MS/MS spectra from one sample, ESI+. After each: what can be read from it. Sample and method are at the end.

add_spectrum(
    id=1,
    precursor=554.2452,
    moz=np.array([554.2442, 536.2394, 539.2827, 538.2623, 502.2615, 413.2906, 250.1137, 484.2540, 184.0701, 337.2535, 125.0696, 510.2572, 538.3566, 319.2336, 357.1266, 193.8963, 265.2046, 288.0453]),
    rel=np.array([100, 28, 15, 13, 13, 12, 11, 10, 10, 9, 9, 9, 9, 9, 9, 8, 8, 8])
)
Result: Losses from the precursor: CO2 to 510.2572. RT = 4.8 min

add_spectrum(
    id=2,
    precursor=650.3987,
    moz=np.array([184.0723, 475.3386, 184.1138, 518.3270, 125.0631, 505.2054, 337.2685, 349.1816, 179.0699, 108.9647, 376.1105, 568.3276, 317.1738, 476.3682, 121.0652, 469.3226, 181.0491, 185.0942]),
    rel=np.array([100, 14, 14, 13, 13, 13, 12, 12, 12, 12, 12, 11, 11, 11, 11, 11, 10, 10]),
    ann=["", "", "", "C26H49NO7P+", "", "", "", "C23H25O3+", "C10H11O3+", "", "", "C26H51NO10P+ (C6H10 lost)", "", "", "C8H9O+", "", "C9H9O4+", "C6H18O4P+"]
)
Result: Ion formula probably C32H61NO10P+. A better scan would help confirm this. (p = 0.66). RT = 6.9 min

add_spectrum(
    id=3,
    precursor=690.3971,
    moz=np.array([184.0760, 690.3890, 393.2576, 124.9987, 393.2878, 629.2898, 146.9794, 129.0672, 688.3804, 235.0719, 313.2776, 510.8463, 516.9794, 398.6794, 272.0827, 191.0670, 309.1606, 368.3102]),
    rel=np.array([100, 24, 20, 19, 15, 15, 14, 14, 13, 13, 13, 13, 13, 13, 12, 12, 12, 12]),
    ann=["", "", "C23H38O3P+", "", "C23H39NO4+•", "", "C3HNO6+•", "", "", "C9H16O5P+", "C22H35N+•", "", "", "", "", "", "C17H26O3P+", ""]
)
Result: Tentatively the lipid PC 26:4;O3 (C34H60NO11P, [M+H]+). A better scan would help confirm this. (p = 0.68). RT = 7.1 min

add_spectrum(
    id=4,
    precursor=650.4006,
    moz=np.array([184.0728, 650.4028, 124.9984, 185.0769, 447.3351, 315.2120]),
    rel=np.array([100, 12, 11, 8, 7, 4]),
    ann=["", "precursor", "", "", "", "C24H27+"]
)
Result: Probably PC 24:2;O2, C32H60NO10P, as [M+H]+. (p = 0.74). RT = 7.1 min

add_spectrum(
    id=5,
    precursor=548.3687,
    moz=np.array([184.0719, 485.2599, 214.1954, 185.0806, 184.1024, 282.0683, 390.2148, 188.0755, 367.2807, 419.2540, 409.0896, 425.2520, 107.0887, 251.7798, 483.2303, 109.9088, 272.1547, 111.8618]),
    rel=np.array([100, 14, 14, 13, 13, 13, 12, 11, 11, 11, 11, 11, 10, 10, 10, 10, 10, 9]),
    ann=["", "", "", "C9H13O4+", "", "", "", "", "", "C21H40O6P+", "", "", "", "", "", "", "", ""]
)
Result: Tentatively the lipid LPC 20:2 (C28H54NO7P, [M+H]+). (p = 0.57). RT = 7.1 min

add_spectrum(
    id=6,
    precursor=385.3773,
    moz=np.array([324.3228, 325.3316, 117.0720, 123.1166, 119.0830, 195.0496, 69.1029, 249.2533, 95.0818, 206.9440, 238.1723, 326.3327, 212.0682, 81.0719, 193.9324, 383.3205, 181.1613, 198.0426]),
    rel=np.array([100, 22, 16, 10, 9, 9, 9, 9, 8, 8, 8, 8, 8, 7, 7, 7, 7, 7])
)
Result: Ion formula probably C23H49N2O2+. A better scan would help confirm this. RT = 7.7 min

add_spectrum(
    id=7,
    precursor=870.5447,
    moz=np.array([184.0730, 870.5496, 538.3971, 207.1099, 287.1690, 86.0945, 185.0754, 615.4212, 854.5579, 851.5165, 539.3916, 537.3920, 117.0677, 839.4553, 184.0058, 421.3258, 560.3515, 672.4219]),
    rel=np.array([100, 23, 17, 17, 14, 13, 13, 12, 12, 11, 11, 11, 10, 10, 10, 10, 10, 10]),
    ann=["", "precursor", "C27H56NO9+", "", "", "", "", "C30H64O10P+", "", "", "C31H55O7+", "", "", "", "", "", "C32H51NO5P+", "C35H63NO9P+"]
)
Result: Ion C46H81NO12P+, likely [M+H]+ of C46H80NO12P; structure open. A better scan would help confirm this. (p = 0.73). RT = 7.9 min.
Structure candidates for C46H80NO12P [M+H]+, most likely first: 0.04 CCC=CCC(C=CC1C2CC(OO2)C1CC=CCCCC(=O)OC(COC(=O)CCCCCCCC=CCCCCCCCC)COP(=O)([O-])OCC[N+](C)(C)C)OO | 0.03 CCC=CCC=CCC=CCCCCCCCC(=O)OCC(COP(=O)([O-])OCC[N+](C)(C)C)OC(=O)CCCC=CCC1C(O)CC(O)OC1C=CC(O)CCCCC | 0.93 something else

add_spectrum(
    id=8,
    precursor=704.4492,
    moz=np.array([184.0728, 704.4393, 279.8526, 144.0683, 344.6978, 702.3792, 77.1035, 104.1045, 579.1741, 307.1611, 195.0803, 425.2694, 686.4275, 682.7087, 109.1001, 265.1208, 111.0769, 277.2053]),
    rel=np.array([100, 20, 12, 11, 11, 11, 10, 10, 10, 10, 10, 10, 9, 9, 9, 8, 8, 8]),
    ann=["", "", "", "", "", "", "", "", "", "", "C14H11O+", "", "", "", "", "", "", ""]
)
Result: Ion formula probably C36H67NO10P+. Class: Glycerophospholipids. (p = 0.71). RT = 8.0 min

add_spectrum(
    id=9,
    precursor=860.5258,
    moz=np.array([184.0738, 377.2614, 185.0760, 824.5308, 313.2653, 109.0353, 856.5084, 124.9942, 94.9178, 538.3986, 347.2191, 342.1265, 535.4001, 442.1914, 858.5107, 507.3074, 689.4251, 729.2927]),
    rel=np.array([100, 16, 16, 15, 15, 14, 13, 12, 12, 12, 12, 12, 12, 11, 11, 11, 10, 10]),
    ann=["", "", "", "", "", "", "", "", "", "", "", "", "C32H55O6+", "", "", "C25H48O8P+", "C32H66O13P+", ""]
)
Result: Ion formula probably C44H79NO13P+. (p = 0.53). RT = 8.1 min

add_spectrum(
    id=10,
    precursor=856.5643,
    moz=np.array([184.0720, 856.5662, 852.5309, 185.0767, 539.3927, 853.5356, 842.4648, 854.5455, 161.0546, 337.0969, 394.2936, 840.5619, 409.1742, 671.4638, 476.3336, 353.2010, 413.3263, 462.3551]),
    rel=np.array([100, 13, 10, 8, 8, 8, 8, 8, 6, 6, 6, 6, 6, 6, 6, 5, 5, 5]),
    ann=["", "precursor", "", "", "C31H55O7+", "", "", "", "", "C20H18O3P+", "C23H40NO4+", "", "", "C37H68O8P+", "", "", "C24H45O5+", ""]
)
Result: Ion formula probably C46H83NO11P+. A better scan would help confirm this. (p = 0.79). RT = 8.3 min

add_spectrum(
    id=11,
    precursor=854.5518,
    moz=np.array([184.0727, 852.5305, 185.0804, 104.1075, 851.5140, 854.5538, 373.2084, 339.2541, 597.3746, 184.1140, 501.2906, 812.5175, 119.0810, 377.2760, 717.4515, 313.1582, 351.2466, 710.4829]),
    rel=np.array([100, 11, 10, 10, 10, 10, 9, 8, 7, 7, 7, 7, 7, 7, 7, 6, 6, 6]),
    ann=["", "", "C9H13O4+", "C5H14NO+", "", "precursor", "", "C20H35O4+", "C29H58O10P+", "", "", "", "", "", "", "", "", ""]
)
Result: Ion C46H81NO11P+, likely [M+H]+ of C46H80NO11P; structure open. Class: Glycerophospholipids. (p = 0.77). RT = 8.4 min

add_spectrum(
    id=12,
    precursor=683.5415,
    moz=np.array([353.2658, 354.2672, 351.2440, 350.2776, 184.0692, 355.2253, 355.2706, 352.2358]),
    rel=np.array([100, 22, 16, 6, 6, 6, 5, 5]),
    ann=["C19H38NaO4+", "", "", "", "", "", "", ""]
)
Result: Ion formula C38H76NaO8+; adduct and structure open. A better scan would help confirm this. (p = 0.92). RT = 8.5 min

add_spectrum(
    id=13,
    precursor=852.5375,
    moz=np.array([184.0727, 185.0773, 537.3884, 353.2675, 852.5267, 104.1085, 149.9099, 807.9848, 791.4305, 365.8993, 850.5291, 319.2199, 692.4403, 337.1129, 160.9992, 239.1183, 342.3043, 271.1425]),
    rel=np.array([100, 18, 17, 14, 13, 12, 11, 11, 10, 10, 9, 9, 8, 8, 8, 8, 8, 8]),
    ann=["", "", "", "C21H37O4+", "", "", "", "", "", "", "", "", "", "", "C5H6O4P+", "", "", ""]
)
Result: Ion formula probably C46H79NO11P+. Class: Glycerophospholipids. (p = 0.77). RT = 8.5 min

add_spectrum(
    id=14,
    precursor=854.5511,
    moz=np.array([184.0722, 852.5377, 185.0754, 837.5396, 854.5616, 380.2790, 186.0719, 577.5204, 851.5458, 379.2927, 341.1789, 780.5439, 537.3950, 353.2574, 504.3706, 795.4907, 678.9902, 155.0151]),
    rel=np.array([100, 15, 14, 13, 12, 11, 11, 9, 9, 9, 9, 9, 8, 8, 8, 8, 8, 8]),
    ann=["", "", "", "", "precursor", "C22H38NO4+", "", "C37H69O4+", "", "", "", "", "C35H53O4+", "", "C30H50NO5+", "", "", ""]
)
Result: Ion formula probably C46H81NO11P+. (p = 0.64). RT = 8.5 min.
Structure candidates for C46H80NO11P [M+H]+, most likely first: 0.15 PC(18:4(6Z,9Z,12Z,15Z)/PGF1alpha), CCC=CCC=CCC=CCC=CCCCCC(=O)OCC(COP(=O)([O-])OCC[N+](C)(C)C)OC(=O)CCCCCCC1C(O)CC(O)C1C=CC(O)CCCCC | 0.08 CCCCCC=CCC=CCCCCCCCC(=O)OCC(COP(=O)([O-])OCC[N+](C)(C)C)OC(=O)CCCC=CCC1C(=O)CC(O)C1C=CC(O)CCCCC | 0.06 CCCCCC=CCC=CCC=CCCCCC(=O)OCC(COP(=O)([O-])OCC[N+](C)(C)C)OC(=O)CCCCCCC1C(O)CC(=O)C1C=CC(O)CCCCC | 0.04 CCC=CCC(O)C=CC1C2CC(OO2)C1CC=CCCCC(=O)OC(COC(=O)CCCCCCCC=CCCCCCCCC)COP(=O)([O-])OCC[N+](C)(C)C | 0.67 something else

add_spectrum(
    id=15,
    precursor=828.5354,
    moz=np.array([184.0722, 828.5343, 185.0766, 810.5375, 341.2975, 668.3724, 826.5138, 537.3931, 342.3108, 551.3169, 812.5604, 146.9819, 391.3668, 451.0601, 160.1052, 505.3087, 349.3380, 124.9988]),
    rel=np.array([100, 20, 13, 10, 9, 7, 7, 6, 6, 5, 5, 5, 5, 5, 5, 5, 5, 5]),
    ann=["", "precursor", "", "", "", "", "", "C28H58O7P+", "", "", "", "", "", "", "", "C29H46O5P+", "", ""]
)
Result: Ion C44H79NO11P+, likely [M+H]+ of C44H78NO11P; structure open. Class: Glycerophospholipids. (p = 0.74). RT = 8.8 min.
Structure candidates for C44H78NO11P [M+H]+, most likely first: 0.30 CCCCCC=CCC1C(=CC2OC2CCCC(=O)OC(COC(=O)CCCCCCCCCCCCCCC)COP(=O)([O-])OCC[N+](C)(C)C)C(=O)CC1O | 0.04 CCC=CCC(O)C=CC1C2CC(OO2)C1CC=CCCCC(=O)OC(COC(=O)CCCCCCCCCCCCCCC)COP(=O)([O-])OCC[N+](C)(C)C | 0.03 CCCCCCC=CCCCCCCCC(=O)OCC(COP(=O)([O-])OCC[N+](C)(C)C)OC(=O)CCCC=CCC1C(O)CC(=O)C1C=CC(O)CCCCC | 0.63 something else

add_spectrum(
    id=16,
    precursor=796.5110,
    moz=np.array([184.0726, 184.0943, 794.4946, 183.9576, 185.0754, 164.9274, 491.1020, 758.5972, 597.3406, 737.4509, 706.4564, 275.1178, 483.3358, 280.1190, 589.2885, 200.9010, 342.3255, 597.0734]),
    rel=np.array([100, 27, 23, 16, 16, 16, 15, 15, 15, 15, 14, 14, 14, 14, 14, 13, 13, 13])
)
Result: Ion formula probably C43H75NO10P+. RT = 8.9 min

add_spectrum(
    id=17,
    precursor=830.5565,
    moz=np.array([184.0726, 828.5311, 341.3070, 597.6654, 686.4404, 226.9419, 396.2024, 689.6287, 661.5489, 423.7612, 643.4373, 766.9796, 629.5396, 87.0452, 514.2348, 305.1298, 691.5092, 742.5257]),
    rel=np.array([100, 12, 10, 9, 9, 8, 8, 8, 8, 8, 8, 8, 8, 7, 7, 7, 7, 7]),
    ann=["", "", "", "", "C36H65NO9P+", "", "C20H30NO7+", "", "", "", "C35H64O8P+", "", "", "", "", "C17H22O3P+", "C41H72O6P+", ""]
)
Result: Ion formula probably C44H81NO11P+. A better scan would help confirm this. (p = 0.78). RT = 9.3 min

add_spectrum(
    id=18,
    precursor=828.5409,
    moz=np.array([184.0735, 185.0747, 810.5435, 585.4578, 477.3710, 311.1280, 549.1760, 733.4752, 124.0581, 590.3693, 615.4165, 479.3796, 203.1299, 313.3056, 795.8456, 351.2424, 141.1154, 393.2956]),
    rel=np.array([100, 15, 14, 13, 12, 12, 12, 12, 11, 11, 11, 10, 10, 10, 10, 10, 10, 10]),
    ann=["", "", "", "", "C26H54O5P+", "C19H19O4+", "", "", "", "", "C36H57NO7+•", "", "C13H17NO+•", "", "", "", "", ""]
)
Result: Tentatively the lipid PC 36:5;O3 (C44H78NO11P, [M+H]+). A better scan would help confirm this. (p = 0.52). RT = 9.4 min

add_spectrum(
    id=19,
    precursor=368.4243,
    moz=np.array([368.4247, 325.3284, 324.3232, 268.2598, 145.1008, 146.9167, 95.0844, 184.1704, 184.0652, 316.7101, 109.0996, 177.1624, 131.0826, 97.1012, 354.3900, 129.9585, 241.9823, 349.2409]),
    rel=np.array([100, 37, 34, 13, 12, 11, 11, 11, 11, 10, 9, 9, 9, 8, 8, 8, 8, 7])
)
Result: Ion formula probably C25H54N+. A better scan would help confirm this. RT = 9.5 min

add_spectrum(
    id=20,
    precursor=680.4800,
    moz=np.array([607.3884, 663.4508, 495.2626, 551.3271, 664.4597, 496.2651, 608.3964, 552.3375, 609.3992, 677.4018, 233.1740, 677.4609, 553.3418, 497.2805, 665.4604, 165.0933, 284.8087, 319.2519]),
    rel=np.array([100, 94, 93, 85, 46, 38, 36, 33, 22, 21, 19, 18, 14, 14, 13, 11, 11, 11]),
    ann=["C38H56O4P+ (C4H11N lost)", "C42H64O4P+ (NH3 lost)", "", "C34H48O4P+", "C42H65O4P+•", "", "C38H57O4P+•", "C34H49O4P+•", "", "", "", "", "", "C30H42O4P+", "", "", "", ""]
)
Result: Likely Tris(2,4-di-tert-butylphenyl)phosphate, CC(C)(C)c1ccc(OP(=O)(Oc2ccc(C(C)(C)C)cc2C(C)(C)C)Oc2ccc(C(C)(C)C)cc2C(C)(C)C)c(C(C)(C)C)c1 (C42H63O4P, [M+NH4]+). Class: Organic phosphoric acids and derivatives. (p = 0.79). RT = 10.0 min.
Structure candidates for C42H63O4P [M+NH4]+, most likely first: 0.79 Tris(2,4-di-tert-butylphenyl)phosphate, CC(C)(C)c1ccc(OP(=O)(Oc2ccc(C(C)(C)C)cc2C(C)(C)C)Oc2ccc(C(C)(C)C)cc2C(C)(C)C)c(C(C)(C)C)c1 | 0.21 something else

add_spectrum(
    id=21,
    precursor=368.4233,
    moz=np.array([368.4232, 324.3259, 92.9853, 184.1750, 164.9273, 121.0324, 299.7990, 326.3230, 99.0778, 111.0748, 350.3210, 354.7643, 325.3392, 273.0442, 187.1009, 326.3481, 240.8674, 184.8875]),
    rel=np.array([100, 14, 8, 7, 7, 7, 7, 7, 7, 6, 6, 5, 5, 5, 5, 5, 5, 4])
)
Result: Ion formula probably C25H54N+. A better scan would help confirm this. RT = 10.1 min

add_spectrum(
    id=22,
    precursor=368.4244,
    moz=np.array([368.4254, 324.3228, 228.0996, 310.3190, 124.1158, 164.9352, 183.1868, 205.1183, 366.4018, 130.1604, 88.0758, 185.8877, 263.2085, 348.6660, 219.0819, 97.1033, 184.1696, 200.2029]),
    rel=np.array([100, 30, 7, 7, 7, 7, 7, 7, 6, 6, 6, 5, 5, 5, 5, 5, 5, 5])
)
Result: Ion formula probably C25H54N+. RT = 10.6 min

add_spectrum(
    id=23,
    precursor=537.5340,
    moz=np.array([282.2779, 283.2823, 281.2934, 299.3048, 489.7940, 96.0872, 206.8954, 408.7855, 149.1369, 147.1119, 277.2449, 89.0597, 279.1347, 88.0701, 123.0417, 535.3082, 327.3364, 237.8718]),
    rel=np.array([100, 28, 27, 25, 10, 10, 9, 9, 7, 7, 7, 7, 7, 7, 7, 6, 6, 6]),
    ann=["C18H36NO+", "", "C18H37N2+", "C18H39N2O+", "", "", "", "", "", "C6H15N2O2+", "", "", "", "", "", "", "C20H43N2O+", ""]
)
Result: Ion C34H69N2O2+, likely [M+H]+ of C34H68N2O2; structure open. (p = 0.77). RT = 10.7 min.
Structure candidates for C34H68N2O2 [M+H]+, most likely first: 0.29 N-[2-(hexadecanoylamino)ethyl]hexadecanamide, CCCCCCCCCCCCCCCC(=O)NCCNC(=O)CCCCCCCCCCCCCCC | 0.04 2-hexyl-N-[2-(2-hexyldecanoylamino)ethyl]decanamide, CCCCCCCCC(CCCCCC)C(=O)NCCNC(=O)C(CCCCCC)CCCCCCCC | 0.67 something else

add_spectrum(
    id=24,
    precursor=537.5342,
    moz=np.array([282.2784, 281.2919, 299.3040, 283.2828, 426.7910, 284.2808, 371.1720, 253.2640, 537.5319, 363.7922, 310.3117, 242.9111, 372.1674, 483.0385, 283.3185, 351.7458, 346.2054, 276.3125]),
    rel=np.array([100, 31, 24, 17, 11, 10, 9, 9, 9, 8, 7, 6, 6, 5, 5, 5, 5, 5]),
    ann=["C18H36NO+", "", "C18H39N2O+", "", "", "", "", "C16H33N2+", "precursor", "", "C20H40NO+", "", "", "", "", "", "", ""]
)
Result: Ion C34H69N2O2+, likely [M+H]+ of C34H68N2O2; structure open. (p = 0.79). RT = 10.8 min.
Structure candidates for C34H68N2O2 [M+H]+, most likely first: 0.34 N-[2-(hexadecanoylamino)ethyl]hexadecanamide, CCCCCCCCCCCCCCCC(=O)NCCNC(=O)CCCCCCCCCCCCCCC | 0.04 2-hexyl-N-[2-(2-hexyldecanoylamino)ethyl]decanamide, CCCCCCCCC(CCCCCC)C(=O)NCCNC(=O)C(CCCCCC)CCCCCCCC | 0.62 something else

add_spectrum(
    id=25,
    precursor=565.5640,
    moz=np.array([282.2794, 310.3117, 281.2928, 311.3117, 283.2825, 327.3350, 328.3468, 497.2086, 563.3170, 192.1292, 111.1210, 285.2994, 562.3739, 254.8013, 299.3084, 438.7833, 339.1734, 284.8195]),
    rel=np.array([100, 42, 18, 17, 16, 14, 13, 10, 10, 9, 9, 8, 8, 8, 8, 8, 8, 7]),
    ann=["C18H36NO+", "C20H40NO+", "", "", "", "C20H43N2O+", "", "", "", "", "", "", "", "", "", "", "", ""]
)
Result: [M+H]+ of C36H72N2O2; a weak lead is N-[2-(hexadecanoylamino)ethyl]octadecanamide, CCCCCCCCCCCCCCCCCC(=O)NCCNC(=O)CCCCCCCCCCCCCCC or something close to it. A better scan would help confirm this. (p = 0.69). RT = 10.8 min.
Structure candidates for C36H72N2O2 [M+H]+, most likely first: 0.69 N-[2-(hexadecanoylamino)ethyl]octadecanamide, CCCCCCCCCCCCCCCCCC(=O)NCCNC(=O)CCCCCCCCCCCCCCC | 0.31 something else

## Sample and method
Organism: Mus musculus
Instrument: maXis
Preparation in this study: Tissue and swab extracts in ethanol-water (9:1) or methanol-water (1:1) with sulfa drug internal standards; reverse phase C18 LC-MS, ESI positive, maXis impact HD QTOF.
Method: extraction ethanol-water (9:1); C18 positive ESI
Sex: female
Extract: ethanol-water (9:1)
Genotype: specific pathogen free
Health: healthy
Dataset: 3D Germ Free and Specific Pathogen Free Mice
